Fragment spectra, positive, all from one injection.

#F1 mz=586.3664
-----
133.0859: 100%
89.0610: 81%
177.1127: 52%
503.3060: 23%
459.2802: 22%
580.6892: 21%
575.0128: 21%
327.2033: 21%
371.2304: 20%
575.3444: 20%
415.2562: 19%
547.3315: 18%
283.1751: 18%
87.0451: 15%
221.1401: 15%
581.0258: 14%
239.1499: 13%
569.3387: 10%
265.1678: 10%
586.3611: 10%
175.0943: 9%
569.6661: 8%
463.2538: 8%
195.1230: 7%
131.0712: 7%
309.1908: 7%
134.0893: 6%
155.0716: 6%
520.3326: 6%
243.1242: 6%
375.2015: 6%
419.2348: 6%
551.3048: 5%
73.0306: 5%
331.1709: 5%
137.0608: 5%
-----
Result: Low-mass fragments fit 89.0610 C4H9O2+, 87.0451 C4H7O2+. Tentative formulas, best first: C29H52N3O9+ (score 0.11, explains 75%). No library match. Observed at 199 s.

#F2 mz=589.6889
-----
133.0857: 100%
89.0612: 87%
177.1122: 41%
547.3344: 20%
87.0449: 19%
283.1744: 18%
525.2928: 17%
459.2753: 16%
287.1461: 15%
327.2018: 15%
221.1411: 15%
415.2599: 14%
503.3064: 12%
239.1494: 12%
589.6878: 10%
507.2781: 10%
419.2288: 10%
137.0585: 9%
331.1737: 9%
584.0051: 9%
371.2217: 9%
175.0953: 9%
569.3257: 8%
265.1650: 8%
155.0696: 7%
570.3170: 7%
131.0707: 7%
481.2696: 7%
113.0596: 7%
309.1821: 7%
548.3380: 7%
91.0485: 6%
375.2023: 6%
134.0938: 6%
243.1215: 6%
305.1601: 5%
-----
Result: Low-mass fragments fit 89.0612 C4H9O2+, 87.0449 C4H7O2+. No formula scored well. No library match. Observed at 199 s.

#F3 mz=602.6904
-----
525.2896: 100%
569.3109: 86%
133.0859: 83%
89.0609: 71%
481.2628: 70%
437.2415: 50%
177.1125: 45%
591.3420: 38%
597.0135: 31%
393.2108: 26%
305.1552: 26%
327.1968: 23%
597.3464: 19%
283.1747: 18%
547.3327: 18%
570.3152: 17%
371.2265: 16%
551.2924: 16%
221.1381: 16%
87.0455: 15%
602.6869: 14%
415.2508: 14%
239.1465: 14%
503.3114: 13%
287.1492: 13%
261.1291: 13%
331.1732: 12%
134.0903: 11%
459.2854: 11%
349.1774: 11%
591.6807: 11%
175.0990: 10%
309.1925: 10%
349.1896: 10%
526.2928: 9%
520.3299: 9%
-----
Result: Low-mass fragments fit 89.0609 C4H9O2+, 87.0455 C4H7O2+. No formula scored well. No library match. Observed at 200 s.

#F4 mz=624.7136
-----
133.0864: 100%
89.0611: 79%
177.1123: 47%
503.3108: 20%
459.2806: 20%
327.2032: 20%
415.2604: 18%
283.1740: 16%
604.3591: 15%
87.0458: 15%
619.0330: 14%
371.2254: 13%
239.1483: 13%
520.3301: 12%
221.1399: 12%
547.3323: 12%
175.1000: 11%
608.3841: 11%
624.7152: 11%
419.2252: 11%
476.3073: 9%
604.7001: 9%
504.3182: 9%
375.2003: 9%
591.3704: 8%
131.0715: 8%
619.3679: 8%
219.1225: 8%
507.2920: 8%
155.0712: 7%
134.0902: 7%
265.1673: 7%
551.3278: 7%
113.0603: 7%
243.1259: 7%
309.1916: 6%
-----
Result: Low-mass fragments fit 89.0611 C4H9O2+, 87.0458 C4H7O2+. No formula scored well. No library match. Observed at 200 s.

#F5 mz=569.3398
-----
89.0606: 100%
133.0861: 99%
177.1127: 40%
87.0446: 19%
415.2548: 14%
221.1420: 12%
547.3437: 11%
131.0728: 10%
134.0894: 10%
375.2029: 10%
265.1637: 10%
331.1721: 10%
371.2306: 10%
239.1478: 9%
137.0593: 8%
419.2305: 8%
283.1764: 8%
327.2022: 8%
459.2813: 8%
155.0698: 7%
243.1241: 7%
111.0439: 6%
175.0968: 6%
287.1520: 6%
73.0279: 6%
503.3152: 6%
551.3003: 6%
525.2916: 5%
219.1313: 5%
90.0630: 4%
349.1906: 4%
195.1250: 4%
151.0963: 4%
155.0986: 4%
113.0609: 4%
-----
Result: Low-mass fragments fit 89.0606 C4H9O2+, 87.0446 C4H7O2+, 73.0279 C3H5O2+. No formula scored well. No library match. Observed at 198 s.

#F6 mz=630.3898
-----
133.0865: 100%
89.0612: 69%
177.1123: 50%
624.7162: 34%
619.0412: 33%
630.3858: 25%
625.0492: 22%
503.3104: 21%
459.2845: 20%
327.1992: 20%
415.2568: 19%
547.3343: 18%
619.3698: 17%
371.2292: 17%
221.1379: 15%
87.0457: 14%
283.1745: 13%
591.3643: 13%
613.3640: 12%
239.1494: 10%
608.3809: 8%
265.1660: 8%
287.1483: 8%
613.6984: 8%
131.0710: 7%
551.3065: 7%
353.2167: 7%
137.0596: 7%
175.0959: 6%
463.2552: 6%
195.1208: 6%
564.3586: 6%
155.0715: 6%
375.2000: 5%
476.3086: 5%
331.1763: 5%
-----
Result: Low-mass fragments fit 89.0612 C4H9O2+, 87.0457 C4H7O2+. No formula scored well. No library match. Observed at 201 s.

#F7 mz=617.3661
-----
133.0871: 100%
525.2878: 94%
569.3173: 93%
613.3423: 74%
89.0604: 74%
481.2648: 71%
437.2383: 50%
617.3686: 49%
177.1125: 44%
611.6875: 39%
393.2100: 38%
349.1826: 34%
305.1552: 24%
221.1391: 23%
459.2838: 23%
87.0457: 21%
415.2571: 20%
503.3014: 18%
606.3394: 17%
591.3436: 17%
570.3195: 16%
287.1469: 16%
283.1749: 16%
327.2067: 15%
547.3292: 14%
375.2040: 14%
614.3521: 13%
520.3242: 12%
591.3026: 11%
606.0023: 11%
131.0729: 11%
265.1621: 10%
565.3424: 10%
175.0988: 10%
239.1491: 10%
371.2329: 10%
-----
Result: Low-mass fragments fit 89.0604 C4H9O2+, 87.0457 C4H7O2+. No formula scored well. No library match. Observed at 201 s.

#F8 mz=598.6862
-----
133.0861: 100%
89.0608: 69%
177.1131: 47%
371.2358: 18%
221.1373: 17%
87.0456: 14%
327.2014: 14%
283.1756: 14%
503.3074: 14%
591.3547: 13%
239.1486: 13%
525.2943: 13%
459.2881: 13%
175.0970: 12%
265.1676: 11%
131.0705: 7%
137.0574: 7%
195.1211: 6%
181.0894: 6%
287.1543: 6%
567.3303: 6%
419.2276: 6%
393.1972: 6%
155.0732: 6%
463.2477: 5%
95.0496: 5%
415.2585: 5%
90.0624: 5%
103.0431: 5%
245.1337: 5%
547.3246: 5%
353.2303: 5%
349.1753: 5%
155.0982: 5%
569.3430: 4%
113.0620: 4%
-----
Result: Low-mass fragments fit 89.0608 C4H9O2+, 87.0456 C4H7O2+. No formula scored well. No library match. Observed at 200 s.

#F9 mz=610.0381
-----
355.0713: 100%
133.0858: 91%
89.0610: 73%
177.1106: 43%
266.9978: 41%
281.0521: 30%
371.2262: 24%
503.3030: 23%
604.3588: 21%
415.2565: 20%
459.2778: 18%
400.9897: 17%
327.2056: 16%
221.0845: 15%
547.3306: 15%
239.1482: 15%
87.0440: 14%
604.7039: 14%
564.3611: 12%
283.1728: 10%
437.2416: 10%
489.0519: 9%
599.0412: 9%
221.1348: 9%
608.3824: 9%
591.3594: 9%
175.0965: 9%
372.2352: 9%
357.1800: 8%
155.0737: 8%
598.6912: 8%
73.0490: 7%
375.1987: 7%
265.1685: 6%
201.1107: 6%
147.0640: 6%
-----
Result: Low-mass fragments fit 89.0610 C4H9O2+, 87.0440 C4H7O2+. No formula scored well. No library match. Observed at 201 s.

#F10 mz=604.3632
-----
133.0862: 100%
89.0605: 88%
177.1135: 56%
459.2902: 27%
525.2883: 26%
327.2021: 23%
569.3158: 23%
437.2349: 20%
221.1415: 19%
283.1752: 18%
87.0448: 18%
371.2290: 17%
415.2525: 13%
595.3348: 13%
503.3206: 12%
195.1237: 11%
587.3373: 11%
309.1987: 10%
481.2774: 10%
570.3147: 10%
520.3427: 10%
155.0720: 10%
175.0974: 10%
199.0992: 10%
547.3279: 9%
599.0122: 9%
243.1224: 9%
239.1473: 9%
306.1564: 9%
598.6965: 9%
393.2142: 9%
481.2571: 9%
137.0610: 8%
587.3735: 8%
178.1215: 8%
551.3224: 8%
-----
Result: Low-mass fragments fit 89.0605 C4H9O2+, 87.0448 C4H7O2+. No formula scored well. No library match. Observed at 201 s.

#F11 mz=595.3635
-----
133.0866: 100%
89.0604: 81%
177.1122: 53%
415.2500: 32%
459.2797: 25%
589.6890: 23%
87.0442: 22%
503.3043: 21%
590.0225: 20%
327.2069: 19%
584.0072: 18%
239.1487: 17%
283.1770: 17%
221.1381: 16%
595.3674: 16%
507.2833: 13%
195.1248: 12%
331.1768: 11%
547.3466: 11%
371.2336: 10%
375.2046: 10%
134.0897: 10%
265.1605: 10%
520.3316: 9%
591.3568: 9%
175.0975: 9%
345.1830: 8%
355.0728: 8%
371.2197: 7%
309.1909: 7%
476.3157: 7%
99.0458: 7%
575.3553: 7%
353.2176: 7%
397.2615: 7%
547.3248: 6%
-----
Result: Low-mass fragments fit 99.0458 C5H7O2+, 89.0604 C4H9O2+, 87.0442 C4H7O2+. No formula scored well. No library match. Observed at 200 s.

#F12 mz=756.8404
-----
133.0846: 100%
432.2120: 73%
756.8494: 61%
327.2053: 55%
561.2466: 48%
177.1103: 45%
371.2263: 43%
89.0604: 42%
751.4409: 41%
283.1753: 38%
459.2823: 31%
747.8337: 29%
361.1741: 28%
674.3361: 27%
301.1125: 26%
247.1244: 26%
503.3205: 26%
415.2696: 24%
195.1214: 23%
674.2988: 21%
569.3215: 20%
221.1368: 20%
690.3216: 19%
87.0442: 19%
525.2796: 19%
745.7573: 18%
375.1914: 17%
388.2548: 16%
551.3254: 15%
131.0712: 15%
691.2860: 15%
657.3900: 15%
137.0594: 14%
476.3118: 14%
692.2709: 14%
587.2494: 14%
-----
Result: Low-mass fragments fit 89.0604 C4H9O2+, 87.0442 C4H7O2+. No formula scored well. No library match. Observed at 198 s.

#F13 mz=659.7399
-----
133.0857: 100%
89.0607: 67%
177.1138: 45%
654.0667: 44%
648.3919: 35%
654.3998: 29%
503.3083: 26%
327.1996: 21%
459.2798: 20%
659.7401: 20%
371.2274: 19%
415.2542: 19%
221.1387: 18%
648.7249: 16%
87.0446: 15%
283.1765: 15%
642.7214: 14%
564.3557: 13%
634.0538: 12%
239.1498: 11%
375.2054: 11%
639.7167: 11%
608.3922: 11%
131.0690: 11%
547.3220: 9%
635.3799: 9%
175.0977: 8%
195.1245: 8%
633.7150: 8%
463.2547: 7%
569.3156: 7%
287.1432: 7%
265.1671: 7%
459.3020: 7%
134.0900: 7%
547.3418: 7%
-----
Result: Neutral losses: NH3 to 642.7214. Low-mass fragments fit 89.0607 C4H9O2+, 87.0446 C4H7O2+. No formula scored well. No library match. Observed at 201 s.

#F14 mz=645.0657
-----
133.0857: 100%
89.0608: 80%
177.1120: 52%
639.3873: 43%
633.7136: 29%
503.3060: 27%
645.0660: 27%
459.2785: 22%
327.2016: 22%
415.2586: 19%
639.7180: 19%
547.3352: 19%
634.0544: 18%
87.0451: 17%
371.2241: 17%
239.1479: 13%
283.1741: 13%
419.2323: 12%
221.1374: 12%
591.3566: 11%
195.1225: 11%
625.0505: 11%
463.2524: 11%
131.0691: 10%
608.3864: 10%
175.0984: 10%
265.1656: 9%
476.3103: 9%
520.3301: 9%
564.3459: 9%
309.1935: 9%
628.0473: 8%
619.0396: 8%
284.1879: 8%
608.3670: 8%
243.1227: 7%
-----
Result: Low-mass fragments fit 89.0608 C4H9O2+, 87.0451 C4H7O2+. No formula scored well. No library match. Observed at 200 s.

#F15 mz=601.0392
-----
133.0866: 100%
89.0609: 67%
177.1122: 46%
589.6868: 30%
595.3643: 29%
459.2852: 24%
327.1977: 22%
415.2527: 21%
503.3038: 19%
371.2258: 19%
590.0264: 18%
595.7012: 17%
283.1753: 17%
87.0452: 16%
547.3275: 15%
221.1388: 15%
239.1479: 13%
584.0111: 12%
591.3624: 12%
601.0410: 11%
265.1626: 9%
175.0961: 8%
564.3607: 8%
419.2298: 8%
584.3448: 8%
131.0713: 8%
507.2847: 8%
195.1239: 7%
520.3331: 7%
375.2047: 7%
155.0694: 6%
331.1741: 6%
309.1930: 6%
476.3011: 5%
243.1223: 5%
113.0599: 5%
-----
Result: Low-mass fragments fit 89.0609 C4H9O2+, 87.0452 C4H7O2+. No formula scored well. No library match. Observed at 200 s.

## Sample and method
Sample origin: Homo sapiens
Mass spectrometer: Q-Tof Premier
Study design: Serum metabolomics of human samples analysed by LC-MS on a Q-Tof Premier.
Sample metadata: material: serum; method: Q-Tof Premier
Study: serum metabolomics
